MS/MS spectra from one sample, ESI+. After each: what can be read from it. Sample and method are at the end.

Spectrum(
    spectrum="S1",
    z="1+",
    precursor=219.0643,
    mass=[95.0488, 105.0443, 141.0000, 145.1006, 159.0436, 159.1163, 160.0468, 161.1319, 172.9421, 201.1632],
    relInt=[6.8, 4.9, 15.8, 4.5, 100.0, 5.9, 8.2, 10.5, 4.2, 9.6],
    ion=["C6H7O+", "", "", "", "C10H7O2+ loss of C2H4O2", "", "", "", "", ""]
)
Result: Ion formula probably C12H11O4+. (p = 0.52). It comes off at 710 s.

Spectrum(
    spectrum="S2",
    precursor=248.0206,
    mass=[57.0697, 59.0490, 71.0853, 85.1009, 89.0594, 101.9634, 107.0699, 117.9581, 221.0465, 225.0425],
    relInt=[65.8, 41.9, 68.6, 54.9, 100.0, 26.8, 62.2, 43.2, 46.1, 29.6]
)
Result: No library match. No formula scored well. Precursor loses C6H10O4 to 101.9634. By mass alone: 89.0594 C4H9O2+, 59.0490 C3H7O+, 57.0697 C4H9+. It comes off at 711 s.

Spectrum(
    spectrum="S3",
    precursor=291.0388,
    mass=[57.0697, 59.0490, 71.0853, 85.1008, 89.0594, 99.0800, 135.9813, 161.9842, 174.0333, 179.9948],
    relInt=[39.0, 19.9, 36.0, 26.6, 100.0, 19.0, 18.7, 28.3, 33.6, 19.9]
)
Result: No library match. No formula scored well. By mass alone: 99.0800 C6H11O+, 89.0594 C4H9O2+, 85.1008 C6H13+, 71.0853 C5H11+, 59.0490 C3H7O+, 57.0697 C4H9+. It comes off at 713 s.

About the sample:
Organism: Archangium primigenium
Acquired on: Orbitrap Fusion
Sample metadata: method: Orbitrap Fusion
Project: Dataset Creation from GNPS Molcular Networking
Keywords: Archangium
